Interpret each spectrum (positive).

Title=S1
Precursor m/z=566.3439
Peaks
81.0235/483
83.0907/495
85.0312/2016
85.1047/773
86.0992/4360
98.9884/447
106.0777/483
107.0889/483
125.0010/1305
156.0159/447
159.0672/785
184.0753/9999
185.0791/749
185.1335/459 <C14H17+>
247.2421/411 <C18H31+>
282.2805/773 <C18H36NO+>
300.0821/447
310.3118/1196 <C20H40NO+>
312.3141/555
380.1478/423 <C15H27NO8P+>
423.3181/568
425.3353/1437
426.3297/893
523.2772/423
564.3558/435
564.5475/471
566.3368/1352
//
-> Ion formula probably C27H53NO9P+. Estimated probability 0.53. It comes off at 524 s.

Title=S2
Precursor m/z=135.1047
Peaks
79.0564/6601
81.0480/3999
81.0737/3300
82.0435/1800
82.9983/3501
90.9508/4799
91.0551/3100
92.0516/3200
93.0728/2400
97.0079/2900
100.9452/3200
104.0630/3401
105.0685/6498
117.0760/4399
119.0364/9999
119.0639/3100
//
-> Mass differences fit CH5N to 104.0630, 3 H2O to 81.0737. Low-mass fragments fit 91.0551 C7H7+. It comes off at 45 s.

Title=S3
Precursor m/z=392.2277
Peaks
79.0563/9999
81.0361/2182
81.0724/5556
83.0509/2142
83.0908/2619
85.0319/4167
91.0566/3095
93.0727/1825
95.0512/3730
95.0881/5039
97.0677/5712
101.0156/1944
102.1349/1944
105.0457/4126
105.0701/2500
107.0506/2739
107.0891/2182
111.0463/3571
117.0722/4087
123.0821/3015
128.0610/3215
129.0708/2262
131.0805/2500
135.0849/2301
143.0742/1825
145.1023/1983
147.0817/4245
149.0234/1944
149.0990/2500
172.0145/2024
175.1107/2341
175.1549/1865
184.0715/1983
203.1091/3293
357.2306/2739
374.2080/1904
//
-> Ion formula probably C18H34NO8+. Much of the strong signal is not assigned to this ion. It comes off at 155 s.

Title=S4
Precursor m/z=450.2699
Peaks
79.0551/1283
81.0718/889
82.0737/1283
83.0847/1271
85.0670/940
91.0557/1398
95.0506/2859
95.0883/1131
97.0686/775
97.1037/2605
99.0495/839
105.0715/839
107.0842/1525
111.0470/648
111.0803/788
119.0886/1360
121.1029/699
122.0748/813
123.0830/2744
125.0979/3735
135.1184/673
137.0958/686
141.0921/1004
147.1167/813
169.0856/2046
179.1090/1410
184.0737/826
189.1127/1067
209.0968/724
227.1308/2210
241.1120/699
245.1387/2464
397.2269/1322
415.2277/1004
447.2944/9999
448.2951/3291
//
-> Low-mass fragments fit 147.1167 C11H15+, 141.0921 C8H13O2+, 83.0847 C6H11+, 79.0551 C6H7+. It comes off at 155 s.

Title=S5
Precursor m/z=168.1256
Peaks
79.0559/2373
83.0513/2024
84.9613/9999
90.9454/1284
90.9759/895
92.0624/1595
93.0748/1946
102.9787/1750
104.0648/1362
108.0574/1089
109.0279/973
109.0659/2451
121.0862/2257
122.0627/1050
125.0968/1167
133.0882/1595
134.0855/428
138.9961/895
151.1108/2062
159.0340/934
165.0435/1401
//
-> Mass differences fit H2O + NH3 to 133.0882. Low-mass fragments fit 125.0968 C8H13O+, 109.0659 C7H9O+. It comes off at 65 s.

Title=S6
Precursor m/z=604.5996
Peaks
81.0720/600
82.0671/1350
86.0995/632
93.0716/655
95.0867/493
124.9994/465
184.0754/1720
252.2709/572
264.2703/9999 <C18H34N+>
265.2737/1255
266.2775/449
282.2806/914 <C18H36NO+>
283.2859/473
604.6045/985 <precursor>
//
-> Tentatively the lipid Cer 40:1;O2 (C40H79NO3, [M+H-H2O]+). Estimated probability 0.66. It comes off at 442 s.

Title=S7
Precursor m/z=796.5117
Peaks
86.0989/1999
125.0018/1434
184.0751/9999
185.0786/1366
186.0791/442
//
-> Ion formula probably C41H76NNaO10P+. This ion alone may not settle the call. Estimated probability 0.55. It comes off at 277 s.

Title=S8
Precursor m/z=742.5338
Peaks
79.0565/958
81.0733/835
86.0989/2156
91.0567/508
93.0720/513
95.0883/891
105.0738/485
107.0895/401
125.0025/2064
184.0750/9999
185.0756/457
313.2784/485
599.5062/676 <C39H67O4+>
600.5081/421 <C35H71NO4P+>
601.5192/1061 <C39H69O4+>
602.5249/439
//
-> Ion formula probably C41H77NO8P+. A better scan would help confirm this. Estimated probability 0.76. It comes off at 368 s.

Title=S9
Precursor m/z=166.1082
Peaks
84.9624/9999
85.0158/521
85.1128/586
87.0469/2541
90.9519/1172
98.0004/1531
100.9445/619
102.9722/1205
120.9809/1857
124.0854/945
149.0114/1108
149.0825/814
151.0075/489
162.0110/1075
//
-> Ion formula probably C6H16NO4+. The call may need more than this one scan. Much of the strong signal is not assigned to this ion. It comes off at 573 s.

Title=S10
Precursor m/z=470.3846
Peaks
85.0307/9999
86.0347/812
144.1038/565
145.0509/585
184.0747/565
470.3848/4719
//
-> The ion is C27H52NO5+. This ion alone may not settle the call. Much of the strong signal is not assigned to this ion. It comes off at 200 s.

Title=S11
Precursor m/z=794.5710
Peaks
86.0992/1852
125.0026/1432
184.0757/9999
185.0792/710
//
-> Ion formula probably C45H81NO8P+. It comes off at 286 s.

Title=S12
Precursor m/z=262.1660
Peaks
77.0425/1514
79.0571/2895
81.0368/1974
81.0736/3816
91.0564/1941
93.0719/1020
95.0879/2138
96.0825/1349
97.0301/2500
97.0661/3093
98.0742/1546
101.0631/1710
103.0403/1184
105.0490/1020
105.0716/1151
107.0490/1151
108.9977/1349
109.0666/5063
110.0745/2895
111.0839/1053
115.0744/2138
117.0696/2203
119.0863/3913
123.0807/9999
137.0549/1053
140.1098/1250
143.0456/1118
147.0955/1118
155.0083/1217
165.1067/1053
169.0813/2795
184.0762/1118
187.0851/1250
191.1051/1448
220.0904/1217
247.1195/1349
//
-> Unknown. It comes off at 142 s.

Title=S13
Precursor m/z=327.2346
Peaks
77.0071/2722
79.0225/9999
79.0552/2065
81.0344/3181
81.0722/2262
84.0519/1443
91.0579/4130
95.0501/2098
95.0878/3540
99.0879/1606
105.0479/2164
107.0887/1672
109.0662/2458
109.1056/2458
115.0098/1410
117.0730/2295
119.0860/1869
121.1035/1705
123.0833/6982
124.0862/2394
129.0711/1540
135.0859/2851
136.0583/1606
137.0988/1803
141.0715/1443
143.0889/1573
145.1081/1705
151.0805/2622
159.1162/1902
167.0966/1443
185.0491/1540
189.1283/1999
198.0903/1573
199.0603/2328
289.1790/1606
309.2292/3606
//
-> Low-mass fragments fit 145.1081 C5H13N4O+, 119.0860 C9H11+, 95.0501 C6H7O+, 81.0344 C5H5O+, 79.0552 C6H7+. It comes off at 163 s.

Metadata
Species: Mus musculus
Acquired on: maXis
This injection: material: heart tissue; health: chronic Trypanosoma cruzi infection (Chagas disease)
Project: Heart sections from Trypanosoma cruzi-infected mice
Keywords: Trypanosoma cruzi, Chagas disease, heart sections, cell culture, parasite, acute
